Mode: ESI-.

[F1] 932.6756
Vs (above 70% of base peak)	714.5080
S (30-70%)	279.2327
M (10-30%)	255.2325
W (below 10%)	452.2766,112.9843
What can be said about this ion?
Ion formula probably C54H95NO9P-. tR 1019 s. Collision energy 21.5.
Peak assignments: 255.2325 C16H31O2- | 279.2327 C18H31O2- | 714.5080 C39H73NO8P-

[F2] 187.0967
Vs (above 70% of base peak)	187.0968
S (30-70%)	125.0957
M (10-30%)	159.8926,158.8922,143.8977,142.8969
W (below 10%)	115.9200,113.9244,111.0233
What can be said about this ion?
Reads as inorganic or metal-containing ion. A better scan would help confirm this. tR 1018 s. Collision energy 21.5.

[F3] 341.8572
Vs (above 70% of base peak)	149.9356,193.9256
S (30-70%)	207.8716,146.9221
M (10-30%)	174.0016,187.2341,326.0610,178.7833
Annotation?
Reads as inorganic or metal-containing ion. tR 1019 s. Collision energy 21.5.

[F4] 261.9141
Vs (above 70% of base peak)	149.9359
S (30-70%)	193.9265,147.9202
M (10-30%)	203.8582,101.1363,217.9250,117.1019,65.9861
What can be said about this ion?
Reads as inorganic or metal-containing ion. tR 1021 s. Collision energy 21.5.

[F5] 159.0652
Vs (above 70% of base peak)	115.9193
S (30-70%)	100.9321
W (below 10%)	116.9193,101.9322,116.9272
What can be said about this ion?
Reads as inorganic or metal-containing ion. The spectrum may be mixed. tR 1022 s. Collision energy 21.5.

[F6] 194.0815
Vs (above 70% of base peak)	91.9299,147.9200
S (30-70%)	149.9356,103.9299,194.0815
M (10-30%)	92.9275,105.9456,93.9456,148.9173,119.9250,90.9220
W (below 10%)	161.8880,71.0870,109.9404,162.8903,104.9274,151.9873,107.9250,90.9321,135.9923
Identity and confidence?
Reads as inorganic or metal-containing ion. The spectrum may be mixed. tR 1021 s. Collision energy 21.5.

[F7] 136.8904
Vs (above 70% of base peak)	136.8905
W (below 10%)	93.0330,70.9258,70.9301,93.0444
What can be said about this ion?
Reads as inorganic or metal-containing ion. A better scan would help confirm this. tR 1022 s. Collision energy 21.5.

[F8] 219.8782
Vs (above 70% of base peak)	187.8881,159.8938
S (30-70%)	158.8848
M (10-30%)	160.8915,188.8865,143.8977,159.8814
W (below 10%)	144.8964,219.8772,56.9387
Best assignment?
Reads as inorganic or metal-containing ion. tR 1015 s. Collision energy 21.5.

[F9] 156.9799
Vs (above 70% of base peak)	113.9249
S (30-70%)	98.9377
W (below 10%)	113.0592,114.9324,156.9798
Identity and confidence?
Reads as inorganic or metal-containing ion. tR 1023 s. Collision energy 21.5.

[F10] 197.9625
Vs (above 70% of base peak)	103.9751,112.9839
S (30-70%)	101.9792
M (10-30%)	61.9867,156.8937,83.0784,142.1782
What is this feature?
Reads as inorganic or metal-containing ion. tR 1019 s. Collision energy 21.5.

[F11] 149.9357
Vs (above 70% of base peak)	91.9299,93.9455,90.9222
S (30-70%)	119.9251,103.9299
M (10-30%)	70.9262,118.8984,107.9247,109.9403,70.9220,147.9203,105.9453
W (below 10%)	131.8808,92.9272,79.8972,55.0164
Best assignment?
Reads as inorganic or metal-containing ion. tR 1024 s. Collision energy 21.5.

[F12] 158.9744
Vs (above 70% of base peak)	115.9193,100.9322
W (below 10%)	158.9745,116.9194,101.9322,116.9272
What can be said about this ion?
Reads as inorganic or metal-containing ion. tR 1016 s. Collision energy 21.5.

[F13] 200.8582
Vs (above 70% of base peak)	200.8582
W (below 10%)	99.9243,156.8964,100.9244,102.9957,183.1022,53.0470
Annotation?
Reads as inorganic or metal-containing ion. A better scan would help confirm this. tR 1019 s. Collision energy 21.5.

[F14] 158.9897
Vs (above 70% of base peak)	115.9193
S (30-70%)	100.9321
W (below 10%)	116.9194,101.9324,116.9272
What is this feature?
Reads as inorganic or metal-containing ion. The spectrum may be mixed. tR 1021 s. Collision energy 21.5.

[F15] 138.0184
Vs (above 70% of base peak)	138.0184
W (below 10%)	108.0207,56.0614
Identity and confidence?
Reads as inorganic or metal-containing ion. A better scan would help confirm this. tR 1020 s. Collision energy 21.5.

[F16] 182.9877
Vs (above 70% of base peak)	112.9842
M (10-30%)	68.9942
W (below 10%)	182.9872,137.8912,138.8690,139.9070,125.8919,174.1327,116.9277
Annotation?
Reads as inorganic or metal-containing ion. tR 1017 s. Collision energy 21.5.

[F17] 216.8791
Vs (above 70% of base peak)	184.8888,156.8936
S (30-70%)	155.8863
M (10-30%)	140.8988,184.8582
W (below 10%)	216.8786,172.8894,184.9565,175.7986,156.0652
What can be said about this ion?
Reads as inorganic or metal-containing ion. tR 1015 s. Collision energy 21.5.

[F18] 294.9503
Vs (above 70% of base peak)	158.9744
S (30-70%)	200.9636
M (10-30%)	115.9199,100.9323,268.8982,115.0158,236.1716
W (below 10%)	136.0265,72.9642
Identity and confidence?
Reads as inorganic or metal-containing ion. tR 1014 s. Collision energy 21.5.

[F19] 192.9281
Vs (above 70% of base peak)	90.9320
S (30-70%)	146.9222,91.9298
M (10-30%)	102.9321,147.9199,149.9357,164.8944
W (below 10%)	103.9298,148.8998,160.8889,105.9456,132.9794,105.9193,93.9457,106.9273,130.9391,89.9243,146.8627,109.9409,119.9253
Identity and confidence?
Reads as inorganic or metal-containing ion. tR 1019 s. Collision energy 21.5.

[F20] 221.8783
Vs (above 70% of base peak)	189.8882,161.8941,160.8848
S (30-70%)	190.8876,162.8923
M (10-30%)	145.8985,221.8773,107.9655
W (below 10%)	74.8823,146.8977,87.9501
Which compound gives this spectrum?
Reads as inorganic or metal-containing ion. tR 1026 s. Collision energy 21.5.

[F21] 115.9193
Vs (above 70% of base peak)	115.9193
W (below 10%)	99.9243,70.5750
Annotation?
Reads as inorganic or metal-containing ion. A better scan would help confirm this. tR 1022 s. Collision energy 21.5.

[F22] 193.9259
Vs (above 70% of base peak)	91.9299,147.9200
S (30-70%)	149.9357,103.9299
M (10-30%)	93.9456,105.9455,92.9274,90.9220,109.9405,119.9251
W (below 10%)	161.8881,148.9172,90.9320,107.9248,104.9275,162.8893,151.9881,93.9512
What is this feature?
Reads as inorganic or metal-containing ion. tR 1019 s. Collision energy 21.5.

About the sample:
Species: Solanum lycopersicum
Instrument: Thermo Q Exactive Plus Orbitrap
Preparation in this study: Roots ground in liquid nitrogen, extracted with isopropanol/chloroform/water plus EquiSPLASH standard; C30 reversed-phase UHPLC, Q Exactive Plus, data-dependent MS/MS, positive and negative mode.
Sample metadata: method: C30 reversed phase, negative mode; extract: isopropanol/chloroform/methanol lipid extraction; treatment: control (no waterlogging); material: roots; strain: Moneymaker
Study: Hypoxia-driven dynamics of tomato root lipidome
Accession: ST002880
